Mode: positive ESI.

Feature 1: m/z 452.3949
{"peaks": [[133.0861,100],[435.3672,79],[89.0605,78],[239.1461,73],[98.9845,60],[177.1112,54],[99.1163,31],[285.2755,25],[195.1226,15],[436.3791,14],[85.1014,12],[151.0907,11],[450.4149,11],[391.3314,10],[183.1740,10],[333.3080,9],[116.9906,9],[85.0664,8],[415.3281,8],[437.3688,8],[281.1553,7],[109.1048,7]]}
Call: The ion is C24H54NO6+. Another ion of the same compound would help confirm this. Retention time: 6.1 min.

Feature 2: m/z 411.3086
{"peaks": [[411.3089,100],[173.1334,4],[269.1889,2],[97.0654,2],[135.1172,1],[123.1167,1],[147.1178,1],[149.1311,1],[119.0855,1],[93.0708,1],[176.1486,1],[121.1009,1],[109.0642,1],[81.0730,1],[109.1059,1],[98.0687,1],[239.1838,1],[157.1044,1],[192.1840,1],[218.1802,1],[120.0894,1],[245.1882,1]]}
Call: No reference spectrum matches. Formula: undetermined. Fragments with one fitting formula: 135.1172 C10H15+, 123.1167 C9H15+, 121.1009 C9H13+, 119.0855 C9H11+, 97.0654 C6H9O+. Retention time: 6.5 min.

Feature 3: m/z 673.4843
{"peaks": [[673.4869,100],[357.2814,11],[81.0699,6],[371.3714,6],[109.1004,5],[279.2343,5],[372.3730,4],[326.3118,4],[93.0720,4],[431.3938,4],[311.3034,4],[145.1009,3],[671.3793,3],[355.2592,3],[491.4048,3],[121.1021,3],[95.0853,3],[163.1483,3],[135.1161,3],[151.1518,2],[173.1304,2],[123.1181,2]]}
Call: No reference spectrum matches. Formula: undetermined. Fragments with one fitting formula: 163.1483 C12H19+, 95.0853 C7H11+, 81.0699 C6H9+. Retention time: 7.3 min.

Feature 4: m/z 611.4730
{"peaks": [[89.0600,100,"C4H9O2+"],[133.0862,76,"C6H13O3+"],[609.3626,74],[177.1124,45,"C8H17O4+"],[285.2794,15,"C18H37O2+"],[85.1014,13,"C6H13+"],[611.4726,13,"C32H67O10+ (precursor)"],[221.1377,13],[197.2270,12,"C14H29+"],[549.3463,9],[241.2500,8],[429.3021,7],[415.2497,7],[489.3202,7],[87.0437,6,"C4H7O2+"],[95.0865,6,"C7H11+"],[99.1170,6,"C7H15+"],[127.1477,6,"C9H19+"],[113.1326,5,"C8H17+"],[329.3045,5,"C20H41O3+"],[141.1665,5],[117.0903,5,"C6H13O2+"]]}
Call: [M+H]+ of C32H66O10; a weak lead is CCCCCCCCCCCCCCOCCOCCOCCOCCOCCOCCOCCOCCOCCO or something close to it. Retention time: 5.9 min.
Structure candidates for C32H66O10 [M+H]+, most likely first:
- 22% CCCCCCCCCCCCCCOCCOCCOCCOCCOCCOCCOCCOCCOCCO
- 78% none of these

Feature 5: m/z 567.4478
{"peaks": [[89.0603,100,"C4H9O2+"],[133.0858,95,"C6H13O3+"],[177.1118,52,"C8H17O4+"],[85.1027,16],[285.2798,16,"C18H37O2+"],[371.2267,15],[197.2253,10],[567.4460,9,"C30H63O9+ (precursor)"],[127.1488,9,"C9H19+"],[113.1346,9],[99.1170,8,"C7H15+"],[97.1020,7,"C7H13+"],[221.1389,7,"C10H21O5+"],[87.0456,6],[241.2551,6],[107.0706,6,"C4H11O3+"],[134.0883,5],[90.0650,5],[327.2038,5],[117.0891,5],[283.1739,5],[155.1803,5,"C11H23+"]]}
Call: [M+H]+ of C30H62O9; a weak lead is CCCCCCCCCCCCCCOCCOCCOCCOCCOCCOCCOCCOCCO or something close to it. Class: Organooxygen compounds. Retention time: 5.9 min.
Structure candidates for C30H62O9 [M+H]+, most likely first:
- 30% CCCCCCCCCCCCCCOCCOCCOCCOCCOCCOCCOCCOCCO
- 70% none of these

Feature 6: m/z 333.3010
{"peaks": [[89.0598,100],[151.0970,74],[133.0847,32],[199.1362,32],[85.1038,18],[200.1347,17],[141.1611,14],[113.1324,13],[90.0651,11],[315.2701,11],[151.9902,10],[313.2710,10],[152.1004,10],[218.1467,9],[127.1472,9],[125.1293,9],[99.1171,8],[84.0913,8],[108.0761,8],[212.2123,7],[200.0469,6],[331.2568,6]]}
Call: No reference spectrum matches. Formula: undetermined. Fragments with one fitting formula: 151.0970 C6H15O4+, 113.1324 C8H17+, 99.1171 C7H15+, 89.0598 C4H9O2+. Retention time: 5.8 min.

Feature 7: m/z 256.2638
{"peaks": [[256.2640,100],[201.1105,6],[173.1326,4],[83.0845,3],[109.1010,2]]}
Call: Ion formula probably C16H34NO+. Retention time: 7.1 min.

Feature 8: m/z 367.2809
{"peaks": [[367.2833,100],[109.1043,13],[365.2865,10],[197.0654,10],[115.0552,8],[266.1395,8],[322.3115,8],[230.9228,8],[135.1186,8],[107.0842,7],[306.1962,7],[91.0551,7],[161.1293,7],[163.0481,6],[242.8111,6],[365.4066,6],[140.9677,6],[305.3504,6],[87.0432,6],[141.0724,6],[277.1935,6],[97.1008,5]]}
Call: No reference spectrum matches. Formula: undetermined. Fragments with one fitting formula: 161.1293 C7H17N2O2+, 97.1008 C7H13+. Retention time: 6.6 min.

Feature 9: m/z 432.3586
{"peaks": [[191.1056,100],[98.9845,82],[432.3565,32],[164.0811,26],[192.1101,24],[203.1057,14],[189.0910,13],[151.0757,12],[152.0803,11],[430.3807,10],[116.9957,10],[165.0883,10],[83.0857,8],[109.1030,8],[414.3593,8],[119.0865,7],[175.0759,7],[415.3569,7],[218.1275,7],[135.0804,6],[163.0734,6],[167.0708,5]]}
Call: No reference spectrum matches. Formula: undetermined. Fragments with one fitting formula: 167.0708 C9H11O3+, 151.0757 C9H11O2+, 135.0804 C9H11O+, 83.0857 C6H11+. Retention time: 7.7 min.

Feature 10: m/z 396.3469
{"peaks": [[132.1016,100,"C6H14NO2+"],[86.0969,79,"C5H12N+"],[87.0996,10],[175.1421,7],[135.1180,6,"C10H15+"],[119.0858,5,"C9H11+"],[129.0690,5],[133.1052,5],[79.0554,4],[82.0777,4],[149.0914,4],[121.1035,4],[163.1028,4],[271.2075,4],[350.3473,4],[146.1040,3],[253.1904,3],[142.0784,3],[95.0879,3],[149.1346,3],[198.0828,3]]}
Call: A weak lead: FA 18:1 amide of leucine, C24H45NO3, [M+H]+. A better scan would help confirm this. Retention time: 6.6 min.

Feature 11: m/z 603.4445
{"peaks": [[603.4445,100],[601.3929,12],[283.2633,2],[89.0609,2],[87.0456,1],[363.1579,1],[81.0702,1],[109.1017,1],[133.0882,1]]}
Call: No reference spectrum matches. Formula: undetermined. Fragments with one fitting formula: 109.1017 C8H13+, 81.0702 C6H9+. Retention time: 6.3 min.

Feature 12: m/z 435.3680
{"peaks": [[89.0599,100],[133.0862,80],[239.1482,38],[177.1114,21],[85.1023,16,"C6H13+"],[435.3693,14,"C24H51O6+ (precursor)"],[151.0961,7,"C6H15O4+"],[99.1169,5,"C7H15+"],[113.1316,5],[197.2263,5,"C14H29+"],[240.1517,4],[141.1625,4],[90.0634,4],[195.1222,4],[97.1016,3],[127.1505,3]]}
Call: [M+H]+ of C24H50O6; a weak lead is CCCCCCCCCCCCCCOCCOCCOCCOCCOCCO or something close to it. Retention time: 6.1 min.
Structure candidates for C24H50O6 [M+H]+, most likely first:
- 38% CCCCCCCCCCCCCCOCCOCCOCCOCCOCCO
- 62% none of these

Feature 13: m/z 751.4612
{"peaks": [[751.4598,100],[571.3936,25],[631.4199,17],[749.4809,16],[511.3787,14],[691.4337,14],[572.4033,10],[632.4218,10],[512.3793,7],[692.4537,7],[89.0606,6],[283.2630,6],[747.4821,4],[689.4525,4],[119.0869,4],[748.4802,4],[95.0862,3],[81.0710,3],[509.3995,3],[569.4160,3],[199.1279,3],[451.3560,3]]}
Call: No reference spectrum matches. Formula: undetermined. Fragments with one fitting formula: 95.0862 C7H11+. Retention time: 6.7 min.

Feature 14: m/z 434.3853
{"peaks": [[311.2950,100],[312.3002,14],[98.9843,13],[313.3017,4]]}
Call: The ion is C24H52NO5+. Much of the strong signal is not assigned to this ion. Retention time: 7.2 min.

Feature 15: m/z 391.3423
{"peaks": [[89.0610,100],[195.1236,70,"C8H19O5+ (loss of C14H28)"],[133.0869,58],[391.3441,17,"C22H47O5+ (precursor)"],[85.1021,16,"C6H13+"],[151.0965,15,"C6H15O4+"],[177.1118,12],[107.0692,9],[197.2304,8],[83.0862,7,"C6H11+"],[127.1491,7,"C9H19+"],[97.1022,6,"C7H13+"],[113.1302,6],[99.1178,6,"C7H15+"],[196.1257,4],[155.1788,4],[134.0925,3],[351.7180,3]]}
Call: Likely formula C22H46O5 ([M+H]+, ion C22H47O5+). Retention time: 6.1 min.
Structure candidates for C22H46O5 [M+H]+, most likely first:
- 54% 2-[2-[2-(2-tetradecoxyethoxy)ethoxy]ethoxy]ethanol, CCCCCCCCCCCCCCOCCOCCOCCOCCO
- 46% none of these

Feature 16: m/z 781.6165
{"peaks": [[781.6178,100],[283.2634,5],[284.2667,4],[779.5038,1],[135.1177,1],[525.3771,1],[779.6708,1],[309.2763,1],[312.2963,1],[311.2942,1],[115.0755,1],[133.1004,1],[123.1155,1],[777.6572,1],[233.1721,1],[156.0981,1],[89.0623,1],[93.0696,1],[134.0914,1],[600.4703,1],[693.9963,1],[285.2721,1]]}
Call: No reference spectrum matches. Formula: undetermined. Fragments with one fitting formula: 115.0755 C6H11O2+, 93.0696 C7H9+. Retention time: 7.7 min.

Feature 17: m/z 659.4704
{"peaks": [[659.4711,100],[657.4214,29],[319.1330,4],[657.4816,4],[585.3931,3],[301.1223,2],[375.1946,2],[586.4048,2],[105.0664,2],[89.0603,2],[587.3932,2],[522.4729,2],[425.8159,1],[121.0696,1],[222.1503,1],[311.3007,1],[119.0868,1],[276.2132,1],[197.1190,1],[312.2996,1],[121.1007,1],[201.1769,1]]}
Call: Ion formula probably C34H68NaO10+. A better scan would help confirm this. Retention time: 7.3 min.

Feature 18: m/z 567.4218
{"peaks": [[119.0859,100,"C9H11+"],[265.2518,62],[145.1014,60,"C11H13+"],[133.1010,59,"C10H13+"],[131.0859,55,"C10H11+"],[121.1008,51,"C9H13+"],[157.0999,43],[81.0706,39,"C6H9+"],[171.1169,38,"C13H15+"],[159.1169,36,"C12H15+"],[283.2658,34],[135.1176,33,"C10H15+"],[209.1305,32],[143.0856,31,"C11H11+"],[175.1465,29],[129.0700,28,"C10H9+"],[155.0848,27,"C12H11+"],[109.1021,27,"C8H13+"],[107.0863,26,"C8H11+"],[93.0689,24],[417.3148,22,"C30H41O+ (loss of C10H14O)"],[120.0888,22]]}
Call: Likely formula C40H54O2 ([M+H]+, ion C40H55O2+). Retention time: 7.7 min.
Structure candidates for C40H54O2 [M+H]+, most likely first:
- 10% Diatoxanthin, CC(C#CC1=C(C)CC(O)CC1(C)C)=CC=CC(C)=CC=CC=C(C)C=CC=C(C)C=CC1=C(C)CC(O)CC1(C)C
- 90% none of these

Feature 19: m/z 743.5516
{"peaks": [[89.0601,100,"C4H9O2+"],[133.0863,99,"C6H13O3+"],[177.1117,67,"C8H17O4+"],[285.2785,26,"C18H37O2+"],[221.1380,23,"C10H21O5+"],[85.1017,22,"C6H13+"],[743.5498,20,"C38H79O13+ (precursor)"],[329.3062,17,"C20H41O3+"],[87.0444,17,"C4H7O2+"],[241.2525,15,"C16H33O+"],[197.2279,14],[117.0913,13,"C6H13O2+"],[161.1177,12,"C8H17O3+"],[131.0720,11],[265.1630,10],[547.3260,9],[269.2474,8,"C17H33O2+"],[127.1455,8],[97.1015,7,"C7H13+"],[309.1915,7,"C14H29O7+"],[134.0879,6],[99.1160,6,"C7H15+"]]}
Call: Likely formula C38H78O13 ([M+H]+, ion C38H79O13+). Retention time: 5.8 min.
Structure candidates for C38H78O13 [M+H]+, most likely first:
- 46% CCCCCCCCCCCCCCOCCOCCOCCOCCOCCOCCOCCOCCOCCOCCOCCOCCO
- 54% none of these

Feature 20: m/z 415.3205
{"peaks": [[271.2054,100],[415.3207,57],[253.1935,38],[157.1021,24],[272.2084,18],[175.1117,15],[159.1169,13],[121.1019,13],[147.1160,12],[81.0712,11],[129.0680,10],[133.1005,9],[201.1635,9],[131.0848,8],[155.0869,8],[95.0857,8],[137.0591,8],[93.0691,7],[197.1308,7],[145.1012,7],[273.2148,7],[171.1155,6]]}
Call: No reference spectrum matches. Formula: undetermined. Fragments with one fitting formula: 159.1169 C12H15+, 145.1012 C11H13+, 121.1019 C9H13+, 95.0857 C7H11+. Retention time: 6.7 min.

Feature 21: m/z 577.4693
{"peaks": [[339.3266,100,"C22H43O2+"],[340.3284,21],[311.2939,14,"C20H39O2+"],[89.0605,4],[341.3332,4],[312.2969,3]]}
Call: Likely formula C32H64O8 ([M+H]+, ion C32H65O8+). Retention time: 7.7 min.
Structure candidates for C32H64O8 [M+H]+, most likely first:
- 21% CCCCCCCCCCCCCCCCCCCC(=O)OCCOCCOCCOCCOCCOCCO (in silico)
- 79% none of these

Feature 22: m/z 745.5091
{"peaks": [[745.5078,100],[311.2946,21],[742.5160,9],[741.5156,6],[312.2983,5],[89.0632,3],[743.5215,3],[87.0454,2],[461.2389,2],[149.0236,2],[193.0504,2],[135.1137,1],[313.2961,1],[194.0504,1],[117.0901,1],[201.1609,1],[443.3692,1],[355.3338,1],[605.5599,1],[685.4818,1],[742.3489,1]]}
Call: [M+Na]+ of C38H74O12; probably CCCCCCCCCCCCCCCCCC(=O)OCCOCCOCCOCCOCCOCCOCCOCCOCCOC(C)=O or a near isomer. Retention time: 7.3 min.

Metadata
Sample origin: Homo sapiens
Mass spectrometer: maXis
Study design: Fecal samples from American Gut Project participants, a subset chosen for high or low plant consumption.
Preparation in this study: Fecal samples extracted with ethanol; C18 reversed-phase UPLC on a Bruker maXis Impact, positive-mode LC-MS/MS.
Extract: ethanol
Material: feces
Method: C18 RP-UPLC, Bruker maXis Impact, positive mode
Title: AGP high/low plant consumption subset
